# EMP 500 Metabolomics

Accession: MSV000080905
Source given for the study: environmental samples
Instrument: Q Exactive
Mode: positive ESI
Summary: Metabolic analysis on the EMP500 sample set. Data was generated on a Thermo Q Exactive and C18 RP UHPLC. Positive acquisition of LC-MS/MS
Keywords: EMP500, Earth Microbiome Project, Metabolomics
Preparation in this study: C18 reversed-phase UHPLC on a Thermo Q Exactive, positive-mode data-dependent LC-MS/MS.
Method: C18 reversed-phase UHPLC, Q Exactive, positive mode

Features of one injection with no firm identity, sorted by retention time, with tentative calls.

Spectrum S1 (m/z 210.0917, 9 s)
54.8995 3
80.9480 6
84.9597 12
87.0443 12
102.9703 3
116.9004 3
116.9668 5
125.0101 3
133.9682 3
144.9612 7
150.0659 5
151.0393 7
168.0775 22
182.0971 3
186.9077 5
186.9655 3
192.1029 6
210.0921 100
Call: Losses from the precursor: CO to 182.0971. By mass alone: 87.0443 C4H7O2+.

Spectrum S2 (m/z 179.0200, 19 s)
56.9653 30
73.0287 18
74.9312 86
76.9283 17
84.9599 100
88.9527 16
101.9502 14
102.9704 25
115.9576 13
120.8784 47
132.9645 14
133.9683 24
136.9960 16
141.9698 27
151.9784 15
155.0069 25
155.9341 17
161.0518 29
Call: Likely inorganic or metal-containing ion. Confidence 0.65.

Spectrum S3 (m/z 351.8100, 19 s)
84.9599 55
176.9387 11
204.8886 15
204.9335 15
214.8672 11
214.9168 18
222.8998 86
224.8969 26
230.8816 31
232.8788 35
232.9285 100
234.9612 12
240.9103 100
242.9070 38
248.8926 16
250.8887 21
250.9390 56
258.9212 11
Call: Likely inorganic or metal-containing ion. Confidence 0.65.

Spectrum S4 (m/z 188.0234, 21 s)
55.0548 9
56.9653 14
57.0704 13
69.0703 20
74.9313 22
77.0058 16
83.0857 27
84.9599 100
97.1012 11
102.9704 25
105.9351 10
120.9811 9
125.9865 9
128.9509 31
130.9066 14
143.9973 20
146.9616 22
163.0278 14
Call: Losses from the precursor: C3H9N to 128.9509. By mass alone: 55.0548 C4H7+.

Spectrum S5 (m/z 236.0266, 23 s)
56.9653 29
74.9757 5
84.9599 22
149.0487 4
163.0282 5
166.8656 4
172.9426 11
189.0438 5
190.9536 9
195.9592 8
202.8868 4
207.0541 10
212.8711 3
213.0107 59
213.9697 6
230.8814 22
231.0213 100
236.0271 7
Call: Reads as calcium adduct ion (CaC6H14NO4S+). Confidence 0.70.

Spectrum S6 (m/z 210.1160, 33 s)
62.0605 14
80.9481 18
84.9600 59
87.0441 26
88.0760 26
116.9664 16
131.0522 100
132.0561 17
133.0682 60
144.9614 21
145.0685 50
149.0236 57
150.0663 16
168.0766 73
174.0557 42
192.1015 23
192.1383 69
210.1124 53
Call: By mass alone: 88.0760 C4H10NO+, 62.0605 C2H8NO+.

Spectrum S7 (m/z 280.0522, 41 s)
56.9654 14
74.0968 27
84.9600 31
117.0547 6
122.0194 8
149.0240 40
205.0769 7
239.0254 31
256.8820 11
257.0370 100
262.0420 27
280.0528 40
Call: Losses from the precursor: H2O to 262.0420. By mass alone: 117.0547 C5H9O3+, 74.0968 C4H12N+.

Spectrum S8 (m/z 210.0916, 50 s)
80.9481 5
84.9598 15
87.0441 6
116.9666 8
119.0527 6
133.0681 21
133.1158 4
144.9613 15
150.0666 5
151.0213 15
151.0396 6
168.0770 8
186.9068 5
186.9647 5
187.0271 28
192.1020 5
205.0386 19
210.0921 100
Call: By mass alone: 87.0441 C4H7O2+.

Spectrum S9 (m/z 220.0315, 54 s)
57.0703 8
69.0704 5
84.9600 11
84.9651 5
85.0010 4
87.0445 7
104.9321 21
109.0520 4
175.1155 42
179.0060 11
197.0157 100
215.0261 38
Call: Not annotated.

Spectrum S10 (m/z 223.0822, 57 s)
58.0659 7
73.0287 31 C3H5O2+
81.0706 16 C6H9+
84.9598 25
89.0601 6
95.0856 8 C7H11+
127.0581 6 C7H11S+
131.0527 31 C6H11OS+
145.0682 100 C7H13OS+
155.9748 42
156.9829 14
159.0837 27 C8H15OS+
159.9463 6
174.9937 6
177.9566 28
200.9714 25
212.9158 7
223.0833 13 precursor
Call: Best ion formula, uncertain: C9H19O2S2+. Confidence 0.54.

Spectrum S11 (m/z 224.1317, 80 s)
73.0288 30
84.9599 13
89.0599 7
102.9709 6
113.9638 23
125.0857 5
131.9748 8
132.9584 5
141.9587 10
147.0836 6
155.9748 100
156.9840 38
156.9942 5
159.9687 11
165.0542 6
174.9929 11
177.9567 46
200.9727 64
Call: By mass alone: 89.0599 C4H9O2+.

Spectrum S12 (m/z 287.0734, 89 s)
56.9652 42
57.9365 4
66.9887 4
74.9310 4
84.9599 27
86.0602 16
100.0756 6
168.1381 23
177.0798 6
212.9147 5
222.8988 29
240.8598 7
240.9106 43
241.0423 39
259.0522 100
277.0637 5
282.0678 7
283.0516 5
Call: By mass alone: 100.0756 C5H10NO+, 86.0602 C4H8NO+.

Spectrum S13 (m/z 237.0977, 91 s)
77.0059 4
79.0546 3
81.0701 24 C6H9+
84.9599 6
87.0263 3
95.0855 7 C7H11+
99.0266 3
107.0856 7 C8H11+
109.1014 3
127.0578 4
141.0735 29 C8H13S+
145.0685 20 C7H13OS+
159.0839 100 C8H15OS+
173.1000 14 C9H17OS+
213.9226 11
219.0874 7 C10H19OS2+
232.8792 6
237.0978 44 precursor
Call: Best ion formula, uncertain: C10H21O2S2+. Confidence 0.56.

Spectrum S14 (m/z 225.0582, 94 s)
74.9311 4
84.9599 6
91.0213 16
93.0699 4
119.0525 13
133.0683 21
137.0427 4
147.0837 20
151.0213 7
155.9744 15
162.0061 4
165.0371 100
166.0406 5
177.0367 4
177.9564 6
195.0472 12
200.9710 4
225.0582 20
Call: Losses from the precursor: CH2O to 195.0472, C2H4O2 to 165.0371. Candidate ion formulas, none certain: C11H13O3S+ (59% of fragment height). Under C11H13O3S+: fragment formulas: 195.0472 C10H11O2S+, 177.0367 C10H9OS+, 165.0371 C9H9OS+, 151.0213 C8H7OS+, 137.0427 C8H9S+, 93.0699 C7H9+, 91.0213 C3H7OS+.

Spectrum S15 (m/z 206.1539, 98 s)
57.0340 2
57.0704 2 C4H9+
69.0700 2
71.0857 2
80.9481 2
84.9599 2
109.1013 2
116.0533 5
141.9786 2
161.0995 7
164.1075 18 C10H14NO+
176.1073 5 C11H14NO+
177.1148 5
177.9039 2
178.1227 20 C11H16NO+
191.1306 48 C12H17NO+•
193.9560 1
206.1542 100 precursor
Call: Ion C13H20NO+, likely [M+H]+ of C13H19NO; structure open. Confidence 0.73.

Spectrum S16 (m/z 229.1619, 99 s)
69.0705 4 C5H9+
77.0058 4 C2H5OS+
79.0543 3 C6H7+
81.0701 7 C6H9+
83.0856 7 C6H11+
84.9600 6
91.0214 4 C3H7OS+
95.0482 3
95.0856 6 C7H11+
97.1015 8 C7H13+
107.0856 4 C8H11+
109.1010 7 C8H13+
123.1167 6 C9H15+
148.0876 5
179.1801 3 C13H23+
186.0935 3
229.1621 100 precursor
Call: Ion C13H25OS+, likely [M+H]+ of C13H24OS; structure open. Confidence 0.81.

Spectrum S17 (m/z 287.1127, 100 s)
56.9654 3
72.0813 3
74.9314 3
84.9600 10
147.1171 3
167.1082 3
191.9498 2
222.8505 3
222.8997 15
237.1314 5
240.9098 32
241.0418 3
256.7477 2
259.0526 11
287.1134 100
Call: Best ion formula, uncertain: C13H19O7+. This ion alone may not settle the call.

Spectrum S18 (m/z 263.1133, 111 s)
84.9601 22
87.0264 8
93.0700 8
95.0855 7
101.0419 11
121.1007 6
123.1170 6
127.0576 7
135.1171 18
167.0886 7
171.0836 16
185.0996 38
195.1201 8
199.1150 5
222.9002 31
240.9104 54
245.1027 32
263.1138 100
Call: Best ion formula, uncertain: C11H19O7+. A better scan would help confirm this.

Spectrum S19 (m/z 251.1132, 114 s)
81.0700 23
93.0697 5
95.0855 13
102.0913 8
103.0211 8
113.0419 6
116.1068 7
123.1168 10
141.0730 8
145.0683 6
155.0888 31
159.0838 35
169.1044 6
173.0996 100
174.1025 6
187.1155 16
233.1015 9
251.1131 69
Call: Candidate ion formulas, none certain: C11H23O2S2+ (81% of fragment height). The first would be C11H22O2S2 as [M+H]+. Under C11H23O2S2+: fragment formulas: 187.1155 C10H19OS+, 173.0996 C9H17OS+, 169.1044 C10H17S+, 159.0838 C8H15OS+, 155.0888 C9H15S+, 145.0683 C7H13OS+, 141.0730 C8H13S+, 123.1168 C9H15+, 113.0419 C6H9S+, 103.0211 C4H7OS+, 95.0855 C7H11+, 93.0697 C7H9+, 81.0700 C6H9+.

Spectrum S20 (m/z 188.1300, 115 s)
55.0547 11 C4H7+
67.0545 8 C5H7+
69.0702 8 C5H9+
77.0056 9
79.0545 7 C6H7+
81.0701 11 C6H9+
83.0856 24 C6H11+
95.0855 8 C7H11+
97.1012 33 C7H13+
107.0855 32 C8H11+
124.1121 14 C8H14N+
125.0962 42 C8H13O+
135.0805 28 C9H11O+
142.1228 21 C8H16NO+
147.0838 18
152.1069 9 C9H14NO+
153.0910 21 C9H13O2+
170.1176 100 C9H16NO2+
Call: Ion C9H18NO3+, likely [M+H]+ of C9H17NO3; structure open. Confidence 0.84.

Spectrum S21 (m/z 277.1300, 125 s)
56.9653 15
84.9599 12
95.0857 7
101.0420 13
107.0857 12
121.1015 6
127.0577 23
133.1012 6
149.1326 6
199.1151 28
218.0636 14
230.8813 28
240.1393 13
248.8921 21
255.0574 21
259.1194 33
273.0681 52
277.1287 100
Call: Losses from the precursor: H2O to 259.1194. By mass alone: 133.1012 C10H13+, 121.1015 C9H13+, 107.0857 C8H11+, 95.0857 C7H11+.

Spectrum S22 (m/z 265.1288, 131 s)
81.0701 27 C6H9+
95.0858 15 C7H11+
99.0263 7 C5H7S+
103.0216 7 C4H7OS+
109.1012 23 C8H13+
123.1169 14 C9H15+
141.0735 14 C8H13S+
145.0685 14 C7H13OS+
149.1324 8 C11H17+
159.0839 44 C8H15OS+
160.1124 33
169.1043 15 C10H17S+
173.0995 29 C9H17OS+
183.1201 7 C11H19S+
187.1152 96 C10H19OS+
201.1306 34 C11H21OS+
247.1182 13 C12H23OS2+
265.1284 100 precursor
Call: Best ion formula, uncertain: C12H25O2S2+. Confidence 0.56.

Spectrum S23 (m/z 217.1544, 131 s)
60.0448 36 C2H6NO+
69.0702 20 C5H9+
71.0859 32 C5H11+
83.0856 22 C6H11+
85.0397 71 C3H5N2O+
87.0553 38 C3H7N2O+
99.0804 25 C6H11O+
114.1277 35 C7H16N+
125.0960 20 C8H13O+
134.8867 21
142.1227 71 C8H16NO+
155.0705 19
157.1222 23 C9H17O2+
173.0809 18
173.0993 32
199.1144 20
201.1120 19
217.1561 100 precursor
Call: Ion C10H21N2O3+, likely [M+H]+ of C10H20N2O3; structure open. Confidence 0.84.

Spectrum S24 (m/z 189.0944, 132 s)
55.0547 22 C4H7+
57.0340 35 C3H5O+
69.0702 43 C5H9+
71.0495 11 C4H7O+
77.0058 21 C2H5OS+
81.0701 28 C6H9+
83.0857 40 C6H11+
91.0213 100 C3H7OS+
95.0856 17 C7H11+
97.1015 16 C7H13+
111.0805 39 C7H11O+
113.0961 13 C7H13O+
117.0368 14 C5H9OS+
121.1012 11 C9H13+
123.1169 55 C9H15+
131.0527 11 C6H11OS+
139.1118 26 C9H15O+
189.0967 14 precursor
Call: Best ion formula, uncertain: C9H17O2S+. Confidence 0.86.

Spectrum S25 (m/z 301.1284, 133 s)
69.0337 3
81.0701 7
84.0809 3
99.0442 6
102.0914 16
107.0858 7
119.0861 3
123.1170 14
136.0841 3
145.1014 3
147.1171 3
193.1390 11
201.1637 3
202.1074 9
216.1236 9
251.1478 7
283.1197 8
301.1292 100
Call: By mass alone: 123.1170 C9H15+, 119.0861 C9H11+, 107.0858 C8H11+, 102.0914 C5H12NO+, 99.0442 C5H7O2+, 84.0809 C5H10N+, 81.0701 C6H9+, 69.0337 C4H5O+. Possible markers: 84.0809 (lysine or pipecolate immonium).
